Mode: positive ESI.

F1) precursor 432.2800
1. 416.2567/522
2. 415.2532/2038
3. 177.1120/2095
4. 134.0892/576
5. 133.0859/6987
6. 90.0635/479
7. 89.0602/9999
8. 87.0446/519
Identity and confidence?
[M+NH4]+ of C18H38O10, probably Nonaethylene glycol, OCCOCCOCCOCCOCCOCCOCCOCCOCCO. tR 2.1 min.
Chance of each structure for C18H38O10 [M+NH4]+: Nonaethylene glycol, OCCOCCOCCOCCOCCOCCOCCOCCOCCO: 88%; not listed: 12%
Peaks: 87.0446 C4H7O2+; 89.0602 C4H9O2+ (*CCOCCO); 415.2532 C18H39O10+ loss of NH3

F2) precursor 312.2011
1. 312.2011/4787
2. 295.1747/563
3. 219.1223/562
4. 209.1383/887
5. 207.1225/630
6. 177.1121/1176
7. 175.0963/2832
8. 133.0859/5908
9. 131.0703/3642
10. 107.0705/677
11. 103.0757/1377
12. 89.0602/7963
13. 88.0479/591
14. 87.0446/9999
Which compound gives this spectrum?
C13H30NO7+; most likely C13H26O7 as [M+NH4]+. No structure assigned. tR 2.1 min.
Chance of each structure for C13H26O7 [M+NH4]+: COCCOCCOCCOCCOCCC(=O)OC: 29%; OCCOCCOCCOCCOCCOCC1CO1: 4%; COCCOCCOCCOCCOCCOCC=O: 4%; not listed: 63%
Peaks: 87.0446 C4H7O2+; 89.0602 C4H9O2+; 103.0757 C5H11O2+; 107.0705 C4H11O3+; 131.0703 C6H11O3+; 207.1225 C9H19O5+; 209.1383 C9H21O5+; 219.1223 C10H19O5+ loss of C3H11NO2; 295.1747 C13H27O7+ loss of NH3; 312.2011 C13H30NO7+ (precursor)

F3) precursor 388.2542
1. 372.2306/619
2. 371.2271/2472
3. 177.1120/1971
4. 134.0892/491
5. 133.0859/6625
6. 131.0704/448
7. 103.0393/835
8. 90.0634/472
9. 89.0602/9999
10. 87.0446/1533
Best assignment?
[M+NH4]+ of C16H34O9, probably Octaethylene glycol, OCCOCCOCCOCCOCCOCCOCCOCCO. Likely class: Organooxygen compounds. tR 1.9 min.
Chance of each structure for C16H34O9 [M+NH4]+: Octaethylene glycol, OCCOCCOCCOCCOCCOCCOCCOCCO: 89%; not listed: 11%
Peaks: 87.0446 C4H7O2+; 89.0602 C4H9O2+ (*CCOCCO); 103.0393 C4H7O3+; 131.0704 C6H11O3+; 371.2271 C16H35O9+ loss of NH3

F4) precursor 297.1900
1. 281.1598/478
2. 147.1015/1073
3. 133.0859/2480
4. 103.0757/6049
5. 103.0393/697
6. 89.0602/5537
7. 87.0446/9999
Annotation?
[M+H]+ of C13H28O7; best candidate, uncertain: hexaethylene glycol monomethyl ether, COCCOCCOCCOCCOCCOCCO. Likely class: Organooxygen compounds. tR 2.0 min.
Chance of each structure for C13H28O7 [M+H]+: hexaethylene glycol monomethyl ether, COCCOCCOCCOCCOCCOCCO: 65%; not listed: 35%
Peaks: 87.0446 C4H7O2+; 89.0602 C4H9O2+; 103.0393 C4H7O3+; 103.0757 C5H11O2+; 147.1015 C7H15O3+; 281.1598 C12H25O7+ loss of CH4

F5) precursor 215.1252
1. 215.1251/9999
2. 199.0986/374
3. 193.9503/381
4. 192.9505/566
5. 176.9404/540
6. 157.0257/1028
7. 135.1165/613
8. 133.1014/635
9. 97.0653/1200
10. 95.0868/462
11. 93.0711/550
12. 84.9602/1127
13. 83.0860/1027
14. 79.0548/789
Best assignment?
Formula: undetermined. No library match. tR 1.9 min.

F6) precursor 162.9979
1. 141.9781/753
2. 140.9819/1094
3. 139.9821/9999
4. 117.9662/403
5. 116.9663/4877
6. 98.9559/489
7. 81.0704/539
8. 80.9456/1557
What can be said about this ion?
Likely inorganic or metal-containing ion. tR 1.7 min.

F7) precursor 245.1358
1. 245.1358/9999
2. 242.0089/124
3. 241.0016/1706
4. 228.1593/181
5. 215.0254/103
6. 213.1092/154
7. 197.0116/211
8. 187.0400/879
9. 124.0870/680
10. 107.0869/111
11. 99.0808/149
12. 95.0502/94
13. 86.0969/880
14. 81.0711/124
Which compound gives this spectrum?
Low-mass fragments fit 107.0869 C8H11+, 86.0969 C5H12N+, 81.0711 C6H9+. Formula: undetermined. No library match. tR 1.9 min.

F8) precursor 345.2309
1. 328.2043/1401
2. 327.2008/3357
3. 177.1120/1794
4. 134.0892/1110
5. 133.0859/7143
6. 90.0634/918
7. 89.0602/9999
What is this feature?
[M+NH4]+ of C14H30O8, probably heptaethylene glycol, OCCOCCOCCOCCOCCOCCOCCO. Likely class: Organooxygen compounds. What was isolated is the M+1 isotope of that ion. tR 1.8 min.

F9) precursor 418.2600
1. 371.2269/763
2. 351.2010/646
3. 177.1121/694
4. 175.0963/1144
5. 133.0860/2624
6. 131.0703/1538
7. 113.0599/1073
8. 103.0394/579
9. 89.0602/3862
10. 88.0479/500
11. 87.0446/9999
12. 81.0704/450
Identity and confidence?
[M+NH4]+ of C17H36O10; a weak lead is COC(O)COCCOCCOCCOCCOCCOCCOCCO or something close to it. tR 2.0 min.
Chance of each structure for C17H36O10 [M+NH4]+: COC(O)COCCOCCOCCOCCOCCOCCOCCO: 17%; not listed: 83%
Peaks: 81.0704 C6H9+; 87.0446 C4H7O2+; 89.0602 C4H9O2+; 103.0394 C4H7O3+; 113.0599 C6H9O2+; 131.0703 C6H11O3+; 175.0963 C8H15O4+; 351.2010 C16H31O8+ loss of CH9NO2; 371.2269 C16H35O9+ loss of CH5NO

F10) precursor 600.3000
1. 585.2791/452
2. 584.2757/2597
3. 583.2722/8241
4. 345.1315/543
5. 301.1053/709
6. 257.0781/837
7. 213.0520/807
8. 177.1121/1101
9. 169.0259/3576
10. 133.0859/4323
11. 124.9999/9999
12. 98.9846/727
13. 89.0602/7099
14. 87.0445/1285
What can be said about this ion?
C22H51NO15P+; most likely C22H47O15P as [M+NH4]+. No structure assigned. tR 2.0 min.
Chance of each structure for C22H47O15P [M+NH4]+: O=P(O)(O)OCCOCCOCCOCCOCCOCCOCCOCCOCCOCCOCCO (in silico): 20%; not listed: 80%
Peaks: 87.0445 C4H7O2+; 89.0602 C4H9O2+; 98.9846 H4O4P+; 124.9999 C2H6O4P+; 169.0259 C4H10O5P+; 213.0520 C6H14O6P+; 257.0781 C8H18O7P+; 583.2722 C22H48O15P+ loss of NH3

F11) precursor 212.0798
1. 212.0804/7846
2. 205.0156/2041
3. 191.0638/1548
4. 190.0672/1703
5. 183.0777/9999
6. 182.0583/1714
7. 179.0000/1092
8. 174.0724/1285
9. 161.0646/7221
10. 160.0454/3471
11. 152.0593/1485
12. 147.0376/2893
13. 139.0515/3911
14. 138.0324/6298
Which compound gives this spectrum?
Neutral losses: C2H4O2 to 152.0593. Formula: undetermined. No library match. tR 2.0 min.

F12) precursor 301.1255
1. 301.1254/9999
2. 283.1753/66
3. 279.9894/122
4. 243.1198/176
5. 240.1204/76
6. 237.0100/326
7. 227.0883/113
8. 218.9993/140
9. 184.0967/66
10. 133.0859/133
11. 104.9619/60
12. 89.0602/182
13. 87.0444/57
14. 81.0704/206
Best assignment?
Ion formula probably C12H22NaO7+. Another ion of the same compound would help confirm this. tR 1.9 min.
Peaks: 81.0704 C6H9+; 87.0444 C4H7O2+; 89.0602 C4H9O2+; 227.0883 C9H16NaO5+ loss of C3H6O2; 243.1198 C10H20NaO5+ loss of C2H2O2; 301.1254 C12H22NaO7+ (precursor)

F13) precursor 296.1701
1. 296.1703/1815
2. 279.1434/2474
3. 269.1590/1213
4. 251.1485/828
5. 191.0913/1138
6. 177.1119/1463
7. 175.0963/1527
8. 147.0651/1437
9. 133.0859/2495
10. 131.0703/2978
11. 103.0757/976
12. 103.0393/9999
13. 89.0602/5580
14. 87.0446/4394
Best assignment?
[M+NH4]+ of C12H22O7; best candidate, uncertain: 1,4,7,10,13,16-hexaoxacyclooctadecan-2-one, O=C1COCCOCCOCCOCCOCCO1. tR 1.9 min.
Chance of each structure for C12H22O7 [M+NH4]+: 1,4,7,10,13,16-hexaoxacyclooctadecan-2-one, O=C1COCCOCCOCCOCCOCCO1: 66%; not listed: 34%
Peaks: 87.0446 C4H7O2+; 89.0602 C4H9O2+; 103.0393 C4H7O3+; 103.0757 C5H11O2+; 131.0703 C6H11O3+; 147.0651 C6H11O4+; 175.0963 C8H15O4+; 191.0913 C8H15O5+; 251.1485 C11H23O6+ loss of CH3NO; 269.1590 C11H25O7+ loss of HCN; 279.1434 C12H23O7+ loss of NH3; 296.1703 C12H26NO7+ (precursor)

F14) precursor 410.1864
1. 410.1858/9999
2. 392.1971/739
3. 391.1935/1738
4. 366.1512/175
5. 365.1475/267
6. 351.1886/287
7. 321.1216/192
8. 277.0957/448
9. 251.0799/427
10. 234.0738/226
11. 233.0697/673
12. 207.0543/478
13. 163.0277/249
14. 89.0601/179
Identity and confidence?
Low-mass fragments fit 89.0601 C4H9O2+. Formula: undetermined. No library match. tR 1.9 min.

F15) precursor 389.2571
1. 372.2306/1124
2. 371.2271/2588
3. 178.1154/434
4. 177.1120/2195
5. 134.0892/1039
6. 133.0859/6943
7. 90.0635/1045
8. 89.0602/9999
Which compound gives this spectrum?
Ion formula probably C16H38NO9+. What was isolated is the M+1 isotope of that ion. tR 2.0 min.

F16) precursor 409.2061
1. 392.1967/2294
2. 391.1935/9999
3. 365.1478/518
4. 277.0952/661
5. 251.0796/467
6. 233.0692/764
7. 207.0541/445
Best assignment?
Neutral losses: H2O to 391.1935. Formula candidates: C23H29N4OS+ (score 0.28, explains 72%). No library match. tR 1.9 min.

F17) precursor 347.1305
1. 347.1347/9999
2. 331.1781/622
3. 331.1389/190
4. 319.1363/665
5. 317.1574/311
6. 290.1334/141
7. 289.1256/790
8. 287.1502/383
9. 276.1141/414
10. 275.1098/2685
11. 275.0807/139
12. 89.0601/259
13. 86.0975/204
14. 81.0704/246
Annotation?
C13H24NaO9+; most likely C13H24O9 as [M+Na]+. No structure assigned. Likely class: Carboxylic acids and derivatives. A better scan would help confirm this. tR 2.0 min.
Peaks: 81.0704 C6H9+; 89.0601 C4H9O2+; 275.1098 C10H20NaO7+ loss of C3H4O2; 319.1363 C12H24NaO8+ loss of CO; 347.1347 C13H24NaO9+ (precursor)

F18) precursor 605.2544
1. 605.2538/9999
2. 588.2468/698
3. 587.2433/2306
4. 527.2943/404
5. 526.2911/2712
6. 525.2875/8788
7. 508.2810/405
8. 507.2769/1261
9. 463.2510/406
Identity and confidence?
C22H47NaO15P+; most likely C22H47O15P as [M+Na]+. No structure assigned. tR 2.0 min.
Chance of each structure for C22H47O15P [M+Na]+: O=P(O)(O)OCCOCCOCCOCCOCCOCCOCCOCCOCCOCCOCCO (in silico): 15%; not listed: 85%
Peaks: 463.2510 C20H40NaO10+; 507.2769 C22H44NaO11+ loss of H3PO4; 525.2875 C22H46NaO12+ loss of HPO3; 587.2433 C22H45NaO14P+ loss of H2O; 605.2538 C22H47NaO15P+ (precursor)

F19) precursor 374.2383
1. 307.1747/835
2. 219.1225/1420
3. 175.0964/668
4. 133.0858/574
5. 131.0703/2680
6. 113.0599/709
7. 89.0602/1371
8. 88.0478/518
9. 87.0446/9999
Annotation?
Ion formula probably C15H36NO9+. tR 1.9 min.
Chance of each structure for C15H32O9 [M+NH4]+: COC(O)COCCOCCOCCOCCOCCOCCO: 41%; not listed: 59%
Peaks: 87.0446 C4H7O2+; 89.0602 C4H9O2+; 113.0599 C6H9O2+; 131.0703 C6H11O3+; 175.0964 C8H15O4+; 307.1747 C14H27O7+ loss of CH9NO2

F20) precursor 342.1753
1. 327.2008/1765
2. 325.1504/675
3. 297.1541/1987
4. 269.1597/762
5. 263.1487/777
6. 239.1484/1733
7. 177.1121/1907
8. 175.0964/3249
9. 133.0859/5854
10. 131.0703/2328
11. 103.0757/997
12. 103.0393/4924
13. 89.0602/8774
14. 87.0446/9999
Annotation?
Ion formula probably C13H28NO9+. tR 2.0 min.
Peaks: 87.0446 C4H7O2+; 89.0602 C4H9O2+; 103.0393 C4H7O3+; 103.0757 C5H11O2+; 131.0703 C6H11O3+; 175.0964 C8H15O4+; 239.1484 C10H23O6+; 263.1487 C12H23O6+ loss of CH5NO3; 269.1597 C11H25O7+ loss of C2H3NO2; 297.1541 C12H25O8+ loss of CH3NO; 325.1504 C13H25O9+ loss of NH3

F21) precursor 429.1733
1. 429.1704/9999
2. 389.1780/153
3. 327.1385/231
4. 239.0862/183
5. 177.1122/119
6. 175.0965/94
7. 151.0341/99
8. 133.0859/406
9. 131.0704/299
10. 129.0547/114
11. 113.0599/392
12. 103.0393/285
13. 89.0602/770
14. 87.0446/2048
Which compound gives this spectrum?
Low-mass fragments fit 89.0602 C4H9O2+, 87.0446 C4H7O2+. Formula candidates: C15H29N2O12+ (score 0.11, explains 97%). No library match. tR 2.0 min.

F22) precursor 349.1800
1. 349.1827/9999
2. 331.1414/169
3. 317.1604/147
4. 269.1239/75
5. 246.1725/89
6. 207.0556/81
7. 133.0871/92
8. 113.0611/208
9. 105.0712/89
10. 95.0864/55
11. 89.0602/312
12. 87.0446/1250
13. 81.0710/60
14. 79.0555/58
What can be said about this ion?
[M+Na]+ of C14H30O8, probably heptaethylene glycol, OCCOCCOCCOCCOCCOCCOCCO. Likely class: Organooxygen compounds. Another ion of the same compound would help confirm this. tR 2.0 min.
Peaks: 79.0555 C6H7+; 81.0710 C6H9+; 87.0446 C4H7O2+; 89.0602 C4H9O2+ (*CCOCCO); 95.0864 C7H11+; 105.0712 C8H9+; 113.0611 C6H9O2+; 269.1239 C10H21O8+ loss of C4H9Na; 317.1604 C13H26NaO7+ loss of CH4O; 349.1827 C14H30NaO8+ (precursor)

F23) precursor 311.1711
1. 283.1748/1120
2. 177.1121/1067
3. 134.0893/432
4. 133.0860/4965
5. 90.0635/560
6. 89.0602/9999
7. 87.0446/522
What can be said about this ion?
[M+H]+ of C13H26O8; best candidate, uncertain: O=COCCOCCOCCOCCOCCOCCO. tR 1.9 min.
Chance of each structure for C13H26O8 [M+H]+: O=COCCOCCOCCOCCOCCOCCO: 70%; not listed: 30%
Peaks: 87.0446 C4H7O2+; 89.0602 C4H9O2+; 283.1748 C12H27O7+ loss of CO

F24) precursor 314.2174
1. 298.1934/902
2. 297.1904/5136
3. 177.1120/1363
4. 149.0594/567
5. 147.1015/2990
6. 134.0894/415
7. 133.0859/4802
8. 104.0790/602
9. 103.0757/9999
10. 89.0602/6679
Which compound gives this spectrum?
Ion formula probably C13H32NO7+. tR 2.0 min.
Chance of each structure for C13H28O7 [M+NH4]+: hexaethylene glycol monomethyl ether, COCCOCCOCCOCCOCCOCCO: 20%; not listed: 80%
Peaks: 89.0602 C4H9O2+; 103.0757 C5H11O2+; 147.1015 C7H15O3+; 149.0594 C9H9O2+; 297.1904 C13H29O7+ loss of NH3

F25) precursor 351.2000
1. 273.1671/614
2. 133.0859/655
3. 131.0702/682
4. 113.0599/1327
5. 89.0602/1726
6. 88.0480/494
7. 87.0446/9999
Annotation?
C16H31O8+; most likely C16H30O8 as [M+H]+. No structure assigned. tR 2.1 min.
Peaks: 87.0446 C4H7O2+; 89.0602 C4H9O2+; 113.0599 C6H9O2+; 131.0702 C6H11O3+

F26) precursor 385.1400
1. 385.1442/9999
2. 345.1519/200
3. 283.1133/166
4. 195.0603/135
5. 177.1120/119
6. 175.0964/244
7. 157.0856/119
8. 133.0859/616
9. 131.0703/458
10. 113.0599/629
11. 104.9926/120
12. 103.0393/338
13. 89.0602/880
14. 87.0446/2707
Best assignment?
Low-mass fragments fit 89.0602 C4H9O2+, 87.0446 C4H7O2+. Formula candidates: C20H21N2O6+ (score 0.44, explains 89%). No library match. tR 1.9 min.

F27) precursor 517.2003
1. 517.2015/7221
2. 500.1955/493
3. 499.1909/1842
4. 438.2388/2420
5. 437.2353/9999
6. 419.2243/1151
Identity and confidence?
C18H39NaO13P+; most likely C18H39O13P as [M+Na]+. No structure assigned. Likely class: Organic phosphoric acids and derivatives. tR 1.8 min.
Chance of each structure for C18H39O13P [M+Na]+: O=P(O)(O)OCCOCCOCCOCCOCCOCCOCCOCCOCCO (in silico): 16%; not listed: 84%
Peaks: 419.2243 C18H36NaO9+ loss of H3PO4; 437.2353 C18H38NaO10+ loss of HPO3; 499.1909 C18H37NaO12P+ loss of H2O; 517.2015 C18H39NaO13P+ (precursor)

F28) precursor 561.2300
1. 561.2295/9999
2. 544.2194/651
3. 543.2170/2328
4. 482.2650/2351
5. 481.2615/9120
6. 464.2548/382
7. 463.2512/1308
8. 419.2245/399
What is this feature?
C20H43NaO14P+; most likely C20H43O14P as [M+Na]+. No structure assigned. tR 1.8 min.
Chance of each structure for C20H43O14P [M+Na]+: O=P(O)(O)OCCOCCOCCOCCOCCOCCOCCOCCOCCOCCO (in silico): 16%; not listed: 84%
Peaks: 419.2245 C18H36NaO9+; 463.2512 C20H40NaO10+ loss of H3PO4; 481.2615 C20H42NaO11+ loss of HPO3; 543.2170 C20H41NaO13P+ loss of H2O; 561.2295 C20H43NaO14P+ (precursor)

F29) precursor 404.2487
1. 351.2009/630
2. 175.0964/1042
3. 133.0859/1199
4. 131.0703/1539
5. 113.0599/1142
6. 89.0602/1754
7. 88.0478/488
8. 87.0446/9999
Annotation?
Low-mass fragments fit 89.0602 C4H9O2+, 87.0446 C4H7O2+. Formula candidates: C20H38NO5S+ (score 0.14, explains 90%). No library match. tR 1.9 min.

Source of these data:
Organism or sample type: Homo sapiens
Mass spectrometer: Q Exactive
Preparation in this study: Dry skin swabs extracted and analysed by LC-MS on a Q Exactive; injection and extraction blanks included.
Study design: Skin swabs from the left hip of two human corpses were collected at multiple time points during a forensic decomposition study. The design follows days since placement and the transition before and after body rupture.
Time: 6 days since placement
Clinical group: post rupture
Material: skin swab, left hip (dry swab)
Data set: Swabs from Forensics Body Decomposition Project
